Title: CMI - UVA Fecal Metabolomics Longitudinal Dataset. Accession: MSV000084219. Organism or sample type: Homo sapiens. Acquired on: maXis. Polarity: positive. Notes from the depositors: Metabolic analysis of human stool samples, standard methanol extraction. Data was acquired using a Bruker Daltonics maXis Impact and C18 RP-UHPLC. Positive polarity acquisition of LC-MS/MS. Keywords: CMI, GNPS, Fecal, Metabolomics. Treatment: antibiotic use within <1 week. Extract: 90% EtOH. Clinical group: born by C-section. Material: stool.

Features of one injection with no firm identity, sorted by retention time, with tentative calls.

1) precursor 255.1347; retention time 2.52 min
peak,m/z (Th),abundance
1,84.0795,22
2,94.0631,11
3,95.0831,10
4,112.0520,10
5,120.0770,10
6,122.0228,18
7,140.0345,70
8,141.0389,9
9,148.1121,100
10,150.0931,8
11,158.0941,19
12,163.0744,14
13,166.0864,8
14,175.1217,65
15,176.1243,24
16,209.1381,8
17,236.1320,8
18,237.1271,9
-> Ion formula probably C12H19N2O4+. This ion alone may not settle the call. Estimated probability 0.82.
Assigned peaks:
122.0228 C6H4NO2+
140.0345 C6H6NO3+
148.1121 C10H14N+
163.0744 C10H11O2+ (loss of C2H8N2O2)
166.0864 C9H12NO2+ (loss of C3H7NO2)

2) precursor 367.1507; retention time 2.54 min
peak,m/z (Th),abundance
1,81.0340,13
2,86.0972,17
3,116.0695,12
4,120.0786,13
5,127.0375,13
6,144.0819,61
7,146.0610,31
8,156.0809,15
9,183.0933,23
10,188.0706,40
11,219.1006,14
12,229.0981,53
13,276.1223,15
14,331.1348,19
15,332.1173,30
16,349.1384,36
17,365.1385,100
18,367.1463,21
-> Composition C17H23N2O7+; not identified further. This scan alone may not settle the call.

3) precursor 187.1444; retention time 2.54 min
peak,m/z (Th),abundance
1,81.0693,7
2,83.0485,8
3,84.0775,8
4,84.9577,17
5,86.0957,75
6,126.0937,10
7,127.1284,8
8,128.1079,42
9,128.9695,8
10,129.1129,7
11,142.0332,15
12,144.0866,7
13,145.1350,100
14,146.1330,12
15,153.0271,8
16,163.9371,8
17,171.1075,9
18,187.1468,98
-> Low-mass fragments fit 81.0693 C6H9+. Formula: undetermined. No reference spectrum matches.

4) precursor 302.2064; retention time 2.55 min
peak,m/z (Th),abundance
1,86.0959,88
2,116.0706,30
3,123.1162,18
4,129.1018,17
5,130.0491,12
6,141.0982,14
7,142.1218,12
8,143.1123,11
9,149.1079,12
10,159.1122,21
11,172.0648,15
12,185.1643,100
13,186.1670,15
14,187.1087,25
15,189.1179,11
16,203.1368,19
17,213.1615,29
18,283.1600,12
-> Low-mass fragments fit 159.1122 C7H15N2O2+, 129.1018 C6H13N2O+, 123.1162 C9H15+, 116.0706 C5H10NO2+, 86.0959 C5H12N+. Commonly read as 86.0959 (leucine or isoleucine immonium), though other structures fit. Formula: undetermined. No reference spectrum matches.

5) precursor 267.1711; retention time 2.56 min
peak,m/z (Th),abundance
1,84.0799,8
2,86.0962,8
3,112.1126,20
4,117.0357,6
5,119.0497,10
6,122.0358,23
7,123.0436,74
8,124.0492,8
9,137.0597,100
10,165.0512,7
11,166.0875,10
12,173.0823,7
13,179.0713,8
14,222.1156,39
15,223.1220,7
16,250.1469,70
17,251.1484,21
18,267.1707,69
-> Ion formula probably C14H23N2O3+. Estimated probability 0.79.
Assigned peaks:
84.0799 C5H10N+
86.0962 C5H12N+
112.1126 C7H14N+
119.0497 C8H7O+
122.0358 C7H6O2+•
123.0436 C7H7O2+
137.0597 C8H9O2+
267.1707 C14H23N2O3+ precursor

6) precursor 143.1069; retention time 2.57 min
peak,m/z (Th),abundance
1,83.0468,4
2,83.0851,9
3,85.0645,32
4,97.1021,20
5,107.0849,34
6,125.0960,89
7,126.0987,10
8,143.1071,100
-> Ion C8H15O2+, likely [M+H]+ of C8H14O2; structure open. Estimated probability 0.78.
Assigned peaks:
83.0851 C6H11+ (loss of C2H4O2)
85.0645 C5H9O+ (loss of C3H6O)
107.0849 C8H11+ (loss of 2 H2O)
125.0960 C8H13O+ (loss of H2O)
143.1071 C8H15O2+ precursor

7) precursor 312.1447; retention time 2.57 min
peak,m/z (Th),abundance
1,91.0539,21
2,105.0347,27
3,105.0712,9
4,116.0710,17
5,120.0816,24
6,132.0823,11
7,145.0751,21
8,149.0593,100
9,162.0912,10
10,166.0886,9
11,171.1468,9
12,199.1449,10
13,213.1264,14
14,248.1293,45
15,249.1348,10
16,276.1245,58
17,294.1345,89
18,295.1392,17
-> Composition C15H22NO6+; not identified further. This scan alone may not settle the call.

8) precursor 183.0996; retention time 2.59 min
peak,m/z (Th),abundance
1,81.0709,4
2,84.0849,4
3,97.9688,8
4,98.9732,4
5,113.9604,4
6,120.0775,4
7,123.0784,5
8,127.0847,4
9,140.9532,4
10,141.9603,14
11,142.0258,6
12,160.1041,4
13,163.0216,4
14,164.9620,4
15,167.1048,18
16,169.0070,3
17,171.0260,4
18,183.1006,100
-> Mass differences fit C2H4O2 to 123.0784. Formula: undetermined. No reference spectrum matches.

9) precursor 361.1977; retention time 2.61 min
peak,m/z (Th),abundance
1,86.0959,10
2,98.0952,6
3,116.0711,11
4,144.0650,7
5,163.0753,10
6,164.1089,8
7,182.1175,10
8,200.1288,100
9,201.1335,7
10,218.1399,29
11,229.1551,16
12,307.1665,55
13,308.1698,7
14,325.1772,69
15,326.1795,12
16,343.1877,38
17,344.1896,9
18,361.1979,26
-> Composition C16H29N2O7+; not identified further. This scan alone may not settle the call.

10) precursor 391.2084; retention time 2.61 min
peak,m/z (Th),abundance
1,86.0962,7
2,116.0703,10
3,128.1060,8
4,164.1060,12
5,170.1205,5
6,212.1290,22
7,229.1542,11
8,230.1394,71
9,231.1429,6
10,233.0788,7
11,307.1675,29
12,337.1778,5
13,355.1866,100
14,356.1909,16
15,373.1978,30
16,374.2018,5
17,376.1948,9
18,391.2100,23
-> Ion C17H31N2O8+, likely [M+H]+ of C17H30N2O8; structure open.

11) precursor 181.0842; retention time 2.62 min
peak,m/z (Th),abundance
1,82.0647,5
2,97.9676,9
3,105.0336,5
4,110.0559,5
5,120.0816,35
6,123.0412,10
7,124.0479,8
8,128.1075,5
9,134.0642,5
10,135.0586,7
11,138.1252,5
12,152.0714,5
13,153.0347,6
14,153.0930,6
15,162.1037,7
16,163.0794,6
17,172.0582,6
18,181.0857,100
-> Formula: undetermined. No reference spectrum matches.

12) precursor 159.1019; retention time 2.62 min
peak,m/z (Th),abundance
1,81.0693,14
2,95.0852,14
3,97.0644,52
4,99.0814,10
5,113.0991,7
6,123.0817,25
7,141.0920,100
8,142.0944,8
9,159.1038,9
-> Ion formula probably C8H15O3+. This scan alone may not settle the call.

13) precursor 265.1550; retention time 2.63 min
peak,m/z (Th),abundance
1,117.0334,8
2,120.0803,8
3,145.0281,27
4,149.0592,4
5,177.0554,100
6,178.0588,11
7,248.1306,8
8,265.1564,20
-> Ion C14H21N2O3+, likely [M+H]+ of C14H20N2O3; structure open. Likely class: Carboxylic acids and derivatives. This scan alone may not settle the call. Estimated probability 0.92.
Assigned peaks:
117.0334 C8H5O+
120.0803 C8H10N+
145.0281 C9H5O2+
149.0592 C9H9O2+
177.0554 C10H9O3+ (loss of C4H12N2)
265.1564 C14H21N2O3+ precursor

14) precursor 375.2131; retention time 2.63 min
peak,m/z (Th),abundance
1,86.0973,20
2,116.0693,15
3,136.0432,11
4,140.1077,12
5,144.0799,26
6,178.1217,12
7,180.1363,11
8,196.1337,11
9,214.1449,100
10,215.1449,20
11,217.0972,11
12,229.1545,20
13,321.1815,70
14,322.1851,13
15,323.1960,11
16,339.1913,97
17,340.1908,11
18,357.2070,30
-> Composition C17H31N2O7+; not identified further. May be an in-source fragment.

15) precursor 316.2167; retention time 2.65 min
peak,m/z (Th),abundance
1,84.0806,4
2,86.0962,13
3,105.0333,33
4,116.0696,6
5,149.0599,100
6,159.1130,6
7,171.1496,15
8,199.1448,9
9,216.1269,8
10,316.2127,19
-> Low-mass fragments fit 86.0962 C5H12N+. Formula: undetermined. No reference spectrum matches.

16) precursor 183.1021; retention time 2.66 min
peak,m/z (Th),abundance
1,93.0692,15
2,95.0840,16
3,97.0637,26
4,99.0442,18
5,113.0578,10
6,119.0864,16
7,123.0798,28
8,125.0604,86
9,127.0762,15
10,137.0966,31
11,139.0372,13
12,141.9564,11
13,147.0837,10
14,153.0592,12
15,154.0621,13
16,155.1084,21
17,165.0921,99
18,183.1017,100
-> Composition C10H15O3+; not identified further. This scan alone may not settle the call.

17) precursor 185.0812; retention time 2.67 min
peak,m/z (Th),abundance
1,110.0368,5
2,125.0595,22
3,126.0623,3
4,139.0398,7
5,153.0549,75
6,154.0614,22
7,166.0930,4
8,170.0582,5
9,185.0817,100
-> Tentatively 3,4,5-Trimethoxyphenol, COc1cc(O)cc(OC)c1OC (C9H12O4, [M+H]+). Likely class: Phenols. Estimated probability 0.51.
Ranked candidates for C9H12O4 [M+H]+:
3,4,5-Trimethoxyphenol, COc1cc(O)cc(OC)c1OC: 0.51
2,3,5-trimethoxyphenol, COc1cc(O)c(OC)c(OC)c1: 0.06
2,4,5-trimethoxyphenol, COc1cc(OC)c(OC)cc1O: 0.06
2,4,6-Trimethoxyphenol, COc1cc(OC)c(O)c(OC)c1: 0.05
not listed: 0.32
Assigned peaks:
125.0595 C7H9O2+ (loss of C2H4O2)
153.0549 C8H9O3+ (loss of CH4O)
154.0614 C8H10O3+•
185.0817 C9H13O4+ precursor

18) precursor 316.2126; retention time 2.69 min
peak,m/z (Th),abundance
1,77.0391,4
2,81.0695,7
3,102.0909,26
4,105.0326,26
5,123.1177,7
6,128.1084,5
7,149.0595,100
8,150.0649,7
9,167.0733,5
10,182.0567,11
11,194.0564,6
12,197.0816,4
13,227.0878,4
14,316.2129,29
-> Composition C16H30NO5+; not identified further. This scan alone may not settle the call. Estimated probability 0.92.
Assigned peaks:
77.0391 C6H5+
81.0695 C6H9+
102.0909 C5H12NO+
105.0326 C7H5O+
149.0595 C9H9O2+
316.2129 C16H30NO5+ precursor

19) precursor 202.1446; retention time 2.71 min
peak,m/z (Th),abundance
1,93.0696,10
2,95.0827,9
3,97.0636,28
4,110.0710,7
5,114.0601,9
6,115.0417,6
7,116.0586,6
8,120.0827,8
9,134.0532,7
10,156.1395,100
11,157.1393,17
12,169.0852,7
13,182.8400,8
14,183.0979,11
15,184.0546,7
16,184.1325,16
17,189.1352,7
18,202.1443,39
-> Composition C10H20NO3+; not identified further. This scan alone may not settle the call.

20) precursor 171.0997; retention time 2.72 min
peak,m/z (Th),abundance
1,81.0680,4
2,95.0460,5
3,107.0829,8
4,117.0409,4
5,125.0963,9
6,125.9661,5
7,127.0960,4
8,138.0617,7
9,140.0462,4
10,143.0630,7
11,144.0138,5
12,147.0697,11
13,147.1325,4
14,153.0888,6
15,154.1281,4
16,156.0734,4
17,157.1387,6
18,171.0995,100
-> Mass differences fit H2O to 153.0888, CH2O2 + H2O to 107.0829. Formula: undetermined. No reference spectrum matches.

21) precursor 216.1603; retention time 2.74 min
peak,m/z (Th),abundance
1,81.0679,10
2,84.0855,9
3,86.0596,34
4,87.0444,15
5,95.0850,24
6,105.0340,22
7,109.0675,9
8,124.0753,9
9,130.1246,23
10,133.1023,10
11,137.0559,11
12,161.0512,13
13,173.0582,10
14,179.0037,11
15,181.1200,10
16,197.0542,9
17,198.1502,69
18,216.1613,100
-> Mass differences fit H2O to 198.1502. Low-mass fragments fit 95.0850 C7H11+, 86.0596 C4H8NO+. Formula: undetermined. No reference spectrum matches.

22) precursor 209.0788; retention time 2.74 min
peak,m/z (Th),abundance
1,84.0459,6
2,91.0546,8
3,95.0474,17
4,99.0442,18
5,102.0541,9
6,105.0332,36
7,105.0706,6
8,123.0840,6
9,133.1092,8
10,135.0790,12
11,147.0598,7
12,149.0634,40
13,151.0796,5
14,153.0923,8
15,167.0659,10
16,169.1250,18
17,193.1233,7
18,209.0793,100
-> Ion formula probably C9H14NaO4+. This scan alone may not settle the call.

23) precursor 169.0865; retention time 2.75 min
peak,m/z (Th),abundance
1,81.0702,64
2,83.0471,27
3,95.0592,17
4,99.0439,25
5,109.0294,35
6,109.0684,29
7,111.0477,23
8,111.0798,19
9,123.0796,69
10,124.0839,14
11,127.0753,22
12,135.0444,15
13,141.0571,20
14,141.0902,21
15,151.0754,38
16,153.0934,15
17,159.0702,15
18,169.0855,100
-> Composition C9H13O3+; not identified further.

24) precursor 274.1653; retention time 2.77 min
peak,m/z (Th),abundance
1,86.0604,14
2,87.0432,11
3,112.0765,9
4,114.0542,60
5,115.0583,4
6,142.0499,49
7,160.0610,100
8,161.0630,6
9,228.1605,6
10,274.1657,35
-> Ion formula probably C13H24NO5+. This scan alone may not settle the call. Estimated probability 0.81.
Assigned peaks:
86.0604 C4H8NO+
87.0432 C4H7O2+
112.0765 C6H10NO+
114.0542 C5H8NO2+
142.0499 C6H8NO3+
160.0610 C6H10NO4+
274.1657 C13H24NO5+ precursor

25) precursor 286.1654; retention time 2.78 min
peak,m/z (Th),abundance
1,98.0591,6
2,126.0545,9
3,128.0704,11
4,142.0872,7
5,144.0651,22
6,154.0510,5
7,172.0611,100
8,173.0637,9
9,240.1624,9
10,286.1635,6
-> Ion C14H24NO5+, likely [M+H]+ of C14H23NO5; structure open. This scan alone may not settle the call. Estimated probability 0.75.
Assigned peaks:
98.0591 C5H8NO+
126.0545 C6H8NO2+
128.0704 C6H10NO2+
144.0651 C6H10NO3+
172.0611 C7H10NO4+
